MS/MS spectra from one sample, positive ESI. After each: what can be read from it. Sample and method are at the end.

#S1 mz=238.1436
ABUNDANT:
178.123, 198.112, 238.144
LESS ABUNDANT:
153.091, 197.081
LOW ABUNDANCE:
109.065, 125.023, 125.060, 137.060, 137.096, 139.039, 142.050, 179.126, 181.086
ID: Tentative composition C13H20NO3+. RT 291 s.
Peaks: 109.065 C7H9O+; 137.060 C8H9O2+; 153.091 C9H13O2+ loss of C4H7NO; 178.123 C11H16NO+ loss of C2H4O2; 181.086 C10H13O3+ loss of C3H7N; 198.112 C10H16NO3+ loss of C3H4; 238.144 C13H20NO3+ (precursor)

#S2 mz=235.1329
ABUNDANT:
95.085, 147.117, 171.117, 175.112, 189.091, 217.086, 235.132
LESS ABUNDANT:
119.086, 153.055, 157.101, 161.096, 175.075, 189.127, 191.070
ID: The ion is C14H19O3+. RT 293 s.
Peaks: 95.085 C7H11+; 119.086 C9H11+; 147.117 C11H15+ loss of C3H4O3; 153.055 C8H9O3+ loss of C6H10; 157.101 C12H13+ loss of C2H6O3; 161.096 C11H13O+ loss of C3H6O2; 171.117 C13H15+ loss of CH2O2 + H2O; 175.075 C11H11O2+ loss of C3H8O; 175.112 C12H15O+ loss of C2H4O2; 189.091 C12H13O2+ loss of C2H6O; 189.127 C13H17O+ loss of CH2O2; 191.070 C11H11O3+ loss of C3H8; 235.132 C14H19O3+ (precursor)

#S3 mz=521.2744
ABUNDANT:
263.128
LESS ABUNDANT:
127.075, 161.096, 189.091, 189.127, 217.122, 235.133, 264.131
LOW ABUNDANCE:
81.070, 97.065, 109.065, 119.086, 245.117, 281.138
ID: Tentative composition C28H41O9+. RT 297 s.
Peaks: 81.070 C6H9+; 127.075 C7H11O2+; 161.096 C11H13O+; 189.091 C12H13O2+; 189.127 C13H17O+; 217.122 C14H17O2+; 235.133 C14H19O3+; 263.128 C15H19O4+; 281.138 C15H21O5+

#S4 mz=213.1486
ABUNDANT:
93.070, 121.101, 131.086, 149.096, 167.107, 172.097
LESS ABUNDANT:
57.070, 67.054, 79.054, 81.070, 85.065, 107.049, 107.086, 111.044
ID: A weak lead: FA 10:2;O ethyl ester, C12H20O3, [M+H]+. RT 299 s.
Peaks: 57.070 C4H9+; 67.054 C5H7+; 79.054 C6H7+; 81.070 C6H9+; 85.065 C5H9O+; 93.070 C7H9+; 107.049 C7H7O+; 107.086 C8H11+; 111.044 C6H7O2+; 131.086 C10H11+ loss of C2H10O3; 149.096 C10H13O+ loss of C2H8O2; 167.107 C10H15O2+ loss of C2H6O

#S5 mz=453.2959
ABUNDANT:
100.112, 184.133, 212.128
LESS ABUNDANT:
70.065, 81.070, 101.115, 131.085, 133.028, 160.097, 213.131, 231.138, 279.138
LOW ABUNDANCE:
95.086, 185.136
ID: Tentative composition C24H41N2O6+. RT 300 s.
Peaks: 70.065 C4H8N+; 81.070 C6H9+; 95.086 C7H11+; 100.112 C6H14N+; 131.085 C10H11+; 133.028 C8H5O2+; 160.097 C7H14NO3+; 184.133 C10H18NO2+; 212.128 C11H18NO3+; 231.138 C15H19O2+

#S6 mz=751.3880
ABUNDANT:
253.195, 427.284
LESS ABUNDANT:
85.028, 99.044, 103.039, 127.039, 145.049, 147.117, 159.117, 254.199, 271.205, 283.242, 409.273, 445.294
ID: Mass differences fit C12H20O10 to 427.284. Small ions: 159.117 C12H15+, 147.117 C11H15+, 145.049 C6H9O4+, 127.039 C6H7O3+, 103.039 C4H7O3+, 99.044 C5H7O2+, 85.028 C4H5O2+. Formula candidates: C39H59O14+, score 0.31. RT 308 s.

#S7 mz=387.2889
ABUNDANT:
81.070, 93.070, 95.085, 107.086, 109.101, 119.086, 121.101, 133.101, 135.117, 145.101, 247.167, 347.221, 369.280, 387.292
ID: The ion is C25H39O3+. RT 310 s.
Peaks: 81.070 C6H9+; 93.070 C7H9+; 95.085 C7H11+; 107.086 C8H11+; 109.101 C8H13+; 119.086 C9H11+; 133.101 C10H13+; 135.117 C10H15+; 145.101 C11H13+; 369.280 C25H37O2+ loss of H2O; 387.292 C25H39O3+ (precursor)

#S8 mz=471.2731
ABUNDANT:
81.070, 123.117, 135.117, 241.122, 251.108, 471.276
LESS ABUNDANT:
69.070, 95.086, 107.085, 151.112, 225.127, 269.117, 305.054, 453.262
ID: Tentative composition C28H39O6+. RT 312 s.
Peaks: 69.070 C5H9+; 81.070 C6H9+; 95.086 C7H11+; 107.085 C8H11+; 123.117 C9H15+; 135.117 C10H15+; 151.112 C10H15O+; 225.127 C16H17O+; 241.122 C16H17O2+; 269.117 C17H17O3+; 453.262 C28H37O5+ loss of H2O; 471.276 C28H39O6+ (precursor)

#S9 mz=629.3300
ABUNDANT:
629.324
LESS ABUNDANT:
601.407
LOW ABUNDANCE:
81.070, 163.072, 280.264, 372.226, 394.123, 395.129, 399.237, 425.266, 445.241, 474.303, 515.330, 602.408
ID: Tentative composition C31H50KN4O7+. Another ion of the same compound would help confirm this. RT 318 s.

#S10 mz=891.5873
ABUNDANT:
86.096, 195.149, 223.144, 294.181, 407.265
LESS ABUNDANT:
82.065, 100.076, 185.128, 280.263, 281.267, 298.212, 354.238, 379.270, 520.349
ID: Small ions: 100.076 C5H10NO+, 86.096 C5H12N+, 82.065 C5H8N+. RT 319 s.

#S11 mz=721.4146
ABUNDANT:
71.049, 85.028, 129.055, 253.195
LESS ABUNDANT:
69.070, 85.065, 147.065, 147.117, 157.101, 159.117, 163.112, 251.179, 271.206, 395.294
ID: Tentative composition C39H61O12+. RT 320 s.
Peaks: 69.070 C5H9+; 71.049 C4H7O+; 85.028 C4H5O2+; 85.065 C5H9O+; 129.055 C6H9O3+; 147.065 C6H11O4+; 147.117 C11H15+; 157.101 C12H13+; 159.117 C12H15+; 163.112 C11H15O+; 251.179 C19H23+; 253.195 C19H25+; 271.206 C19H27O+; 395.294 C27H39O2+

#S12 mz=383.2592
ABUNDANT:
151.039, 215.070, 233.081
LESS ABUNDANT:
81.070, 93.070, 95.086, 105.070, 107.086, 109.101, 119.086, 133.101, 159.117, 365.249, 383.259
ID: The ion is C25H35O3+. A better scan would help confirm this. RT 328 s.
Peaks: 81.070 C6H9+; 93.070 C7H9+; 95.086 C7H11+; 105.070 C8H9+; 107.086 C8H11+; 109.101 C8H13+; 119.086 C9H11+; 133.101 C10H13+; 151.039 C8H7O3+; 159.117 C12H15+; 215.070 C13H11O3+; 383.259 C25H35O3+ (precursor)

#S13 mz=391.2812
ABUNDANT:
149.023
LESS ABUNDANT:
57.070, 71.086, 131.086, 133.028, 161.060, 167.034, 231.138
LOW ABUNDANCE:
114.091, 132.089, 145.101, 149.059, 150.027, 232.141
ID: Small ions: 145.101 C11H13+, 131.086 C10H11+, 114.091 C6H12NO+, 71.086 C5H11+, 57.070 C4H9+. RT 330 s.

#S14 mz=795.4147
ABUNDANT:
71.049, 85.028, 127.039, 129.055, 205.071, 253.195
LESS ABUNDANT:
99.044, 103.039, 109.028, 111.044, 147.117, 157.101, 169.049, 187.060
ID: Small ions: 169.049 C8H9O4+, 157.101 C12H13+, 147.117 C11H15+, 129.055 C6H9O3+, 127.039 C6H7O3+, 111.044 C6H7O2+, 109.028 C6H5O2+, 103.039 C4H7O3+, 99.044 C5H7O2+, 85.028 C4H5O2+, 71.049 C4H7O+. RT 331 s.

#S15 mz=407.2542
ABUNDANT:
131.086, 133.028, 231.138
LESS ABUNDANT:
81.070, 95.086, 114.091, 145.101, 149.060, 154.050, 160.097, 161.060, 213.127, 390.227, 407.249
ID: Tentatively Purpuride D, CC(=O)NC(C(=O)OC1CCC(C)(C)C2C=CC3=C(COC3=O)C12C)C(C)C (C22H31NO5, [M+NH4]+). RT 332 s.
Peaks: 81.070 C6H9+; 95.086 C7H11+; 114.091 C6H12NO+; 131.086 C10H11+; 133.028 C8H5O2+; 145.101 C11H13+; 149.060 C9H9O2+; 154.050 C7H8NO3+; 160.097 C7H14NO3+; 161.060 C10H9O2+; 213.127 C15H17O+; 231.138 C15H19O2+; 390.227 C22H32NO5+ loss of NH3
Candidates for C22H31NO5 [M+NH4]+, with the chance of each: Purpuride D, CC(=O)NC(C(=O)OC1CCC(C)(C)C2C=CC3=C(COC3=O)C12C)C(C)C, p=0.66; something else, p=0.34

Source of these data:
Organism or sample type: Alternaria
Instrument: Q Exactive
Material: fungal culture extract
Method: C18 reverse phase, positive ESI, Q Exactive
Extract: ethyl acetate
Time: 3 weeks
Project: Chemical and Genetic Fungal Diversity
Tags: LCMS, ALTERNARIA
Accession: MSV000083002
